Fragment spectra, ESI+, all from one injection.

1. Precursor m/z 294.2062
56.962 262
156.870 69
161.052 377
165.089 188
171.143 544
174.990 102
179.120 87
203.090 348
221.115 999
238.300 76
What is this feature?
Tentative composition C17H28NO3+. Much of the strong signal is not assigned to this ion. Eluted at 11.0 min.

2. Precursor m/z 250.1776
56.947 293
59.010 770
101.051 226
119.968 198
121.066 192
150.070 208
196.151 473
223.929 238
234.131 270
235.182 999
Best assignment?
Tentative composition C13H25NNaO2+. This ion alone may not settle the call. Much of the strong signal is not assigned to this ion. Eluted at 11.0 min.

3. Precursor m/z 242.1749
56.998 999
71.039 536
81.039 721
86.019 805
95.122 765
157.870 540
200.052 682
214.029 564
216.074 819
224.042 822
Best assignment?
Tentative composition C13H24NO3+. A better scan would help confirm this. Eluted at 11.0 min.

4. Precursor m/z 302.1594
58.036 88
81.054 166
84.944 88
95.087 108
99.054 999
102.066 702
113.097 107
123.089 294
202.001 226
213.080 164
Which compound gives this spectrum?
Tentative composition C14H24NO6+. A better scan would help confirm this. Eluted at 11.0 min.

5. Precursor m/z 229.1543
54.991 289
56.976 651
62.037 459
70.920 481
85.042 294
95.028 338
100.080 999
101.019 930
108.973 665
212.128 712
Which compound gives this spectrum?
Tentative composition C11H21N2O3+. A better scan would help confirm this. Much of the strong signal is not assigned to this ion. Eluted at 11.0 min.

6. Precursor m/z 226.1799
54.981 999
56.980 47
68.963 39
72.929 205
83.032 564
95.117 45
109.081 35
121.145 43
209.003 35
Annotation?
Tentative composition C13H24NO2+. A better scan would help confirm this. Much of the strong signal is not assigned to this ion. Eluted at 11.0 min.

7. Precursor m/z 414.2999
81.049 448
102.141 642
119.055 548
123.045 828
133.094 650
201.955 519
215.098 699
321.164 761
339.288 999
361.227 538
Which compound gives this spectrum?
Tentative composition C26H40NO3+. Eluted at 11.0 min.

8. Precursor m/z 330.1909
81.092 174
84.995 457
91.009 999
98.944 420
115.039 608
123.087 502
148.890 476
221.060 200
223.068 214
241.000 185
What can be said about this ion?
No confident formula. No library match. Eluted at 11.0 min.

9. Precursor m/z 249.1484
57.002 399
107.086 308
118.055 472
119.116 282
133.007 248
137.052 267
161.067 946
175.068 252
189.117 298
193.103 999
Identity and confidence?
Tentative composition C15H21O3+. Much of the strong signal is not assigned to this ion. Eluted at 11.0 min.

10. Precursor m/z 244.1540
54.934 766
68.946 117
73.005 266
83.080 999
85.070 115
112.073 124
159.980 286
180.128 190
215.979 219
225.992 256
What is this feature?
Tentative composition C12H22NO4+. A better scan would help confirm this. Much of the strong signal is not assigned to this ion. Eluted at 11.0 min.

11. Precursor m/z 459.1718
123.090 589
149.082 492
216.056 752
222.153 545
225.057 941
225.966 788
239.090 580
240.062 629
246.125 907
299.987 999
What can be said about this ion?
No confident formula. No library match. Eluted at 11.0 min.

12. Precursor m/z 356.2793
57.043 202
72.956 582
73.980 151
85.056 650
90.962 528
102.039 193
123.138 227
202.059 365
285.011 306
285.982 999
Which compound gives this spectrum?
Tentative composition C20H38NO4+. A better scan would help confirm this. Much of the strong signal is not assigned to this ion. Eluted at 11.0 min.

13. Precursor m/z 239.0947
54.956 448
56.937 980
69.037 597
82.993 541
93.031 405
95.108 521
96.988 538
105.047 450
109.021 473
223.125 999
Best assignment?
No confident formula. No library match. Eluted at 11.0 min.

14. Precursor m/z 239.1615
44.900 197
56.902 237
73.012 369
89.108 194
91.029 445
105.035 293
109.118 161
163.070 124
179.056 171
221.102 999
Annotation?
Tentative composition C12H24NaO3+. This spectrum alone may not be enough to confirm it. Much of the strong signal is not assigned to this ion. Eluted at 11.1 min.

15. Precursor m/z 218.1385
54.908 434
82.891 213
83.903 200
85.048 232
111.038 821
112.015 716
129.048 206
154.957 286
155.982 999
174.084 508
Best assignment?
Tentative composition C10H20NO4+. Much of the strong signal is not assigned to this ion. Eluted at 11.1 min.

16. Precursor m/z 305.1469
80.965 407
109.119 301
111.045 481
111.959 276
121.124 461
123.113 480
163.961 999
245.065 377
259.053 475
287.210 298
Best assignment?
Tentative composition C14H22N2NaO4+. This ion alone may not settle the call. Eluted at 11.1 min.

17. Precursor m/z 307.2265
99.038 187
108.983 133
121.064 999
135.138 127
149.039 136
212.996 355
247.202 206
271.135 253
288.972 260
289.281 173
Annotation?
Tentative composition C19H31O3+. Eluted at 11.1 min.

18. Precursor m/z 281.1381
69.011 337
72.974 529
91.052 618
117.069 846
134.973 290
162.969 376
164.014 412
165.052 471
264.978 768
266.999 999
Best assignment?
Tentative composition C15H21O5+. This spectrum alone may not be enough to confirm it. Eluted at 11.1 min.

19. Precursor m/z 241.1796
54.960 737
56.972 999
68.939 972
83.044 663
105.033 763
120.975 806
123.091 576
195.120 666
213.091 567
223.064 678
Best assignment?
No confident formula. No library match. Eluted at 11.1 min.

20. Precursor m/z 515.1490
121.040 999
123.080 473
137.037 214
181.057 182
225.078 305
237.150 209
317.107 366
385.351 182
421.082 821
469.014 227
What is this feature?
No confident formula. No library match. Eluted at 11.1 min.

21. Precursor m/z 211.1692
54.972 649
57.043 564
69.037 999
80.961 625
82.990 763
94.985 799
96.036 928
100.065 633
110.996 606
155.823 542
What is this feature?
Tentative composition C13H23O2+. Much of the strong signal is not assigned to this ion. Eluted at 11.2 min.

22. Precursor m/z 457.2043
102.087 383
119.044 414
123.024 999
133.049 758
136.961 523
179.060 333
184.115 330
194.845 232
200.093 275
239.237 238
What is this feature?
No confident formula. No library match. Eluted at 11.2 min.

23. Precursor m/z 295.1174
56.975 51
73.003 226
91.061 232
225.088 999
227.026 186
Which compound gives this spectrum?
Likely siloxane background ion. A better scan would help confirm this. Eluted at 11.2 min.

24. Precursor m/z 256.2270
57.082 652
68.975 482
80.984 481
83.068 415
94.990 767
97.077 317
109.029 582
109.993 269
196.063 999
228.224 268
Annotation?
Tentative composition C15H30NO2+. Eluted at 11.2 min.

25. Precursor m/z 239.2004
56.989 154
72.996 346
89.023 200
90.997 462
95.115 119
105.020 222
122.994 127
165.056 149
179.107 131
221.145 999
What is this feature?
Tentative composition C15H27O2+. Much of the strong signal is not assigned to this ion. Eluted at 11.2 min.

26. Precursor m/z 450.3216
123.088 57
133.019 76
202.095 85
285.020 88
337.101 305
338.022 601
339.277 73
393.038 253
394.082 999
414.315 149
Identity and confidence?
Tentative composition C26H44NO5+. This ion alone may not settle the call. Eluted at 11.2 min.

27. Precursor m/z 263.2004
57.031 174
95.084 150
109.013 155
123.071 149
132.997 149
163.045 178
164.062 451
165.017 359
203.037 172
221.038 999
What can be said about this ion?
Tentative composition C17H27O2+. Eluted at 11.2 min.

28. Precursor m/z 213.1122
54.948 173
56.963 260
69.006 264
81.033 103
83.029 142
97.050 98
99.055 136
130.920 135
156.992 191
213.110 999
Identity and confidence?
No confident formula. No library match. Eluted at 11.3 min.

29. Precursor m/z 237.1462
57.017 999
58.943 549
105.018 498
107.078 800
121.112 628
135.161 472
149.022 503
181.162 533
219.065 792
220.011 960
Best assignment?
No confident formula. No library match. Eluted at 11.3 min.

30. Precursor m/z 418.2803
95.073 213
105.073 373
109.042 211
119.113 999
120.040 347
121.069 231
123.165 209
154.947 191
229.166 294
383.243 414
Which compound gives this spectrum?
Neutral losses: H2O + NH3 to 383.243. No confident formula. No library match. Eluted at 11.3 min.

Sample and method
Source: Homo sapiens
Instrument: Orbitrap Eclipse
Material: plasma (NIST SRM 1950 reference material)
Method: MS/MS in quadrupole linear ion trap
Data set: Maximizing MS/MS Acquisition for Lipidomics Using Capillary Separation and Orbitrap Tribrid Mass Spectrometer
Keywords: lipidomics, nanoLC, tribrid instrument
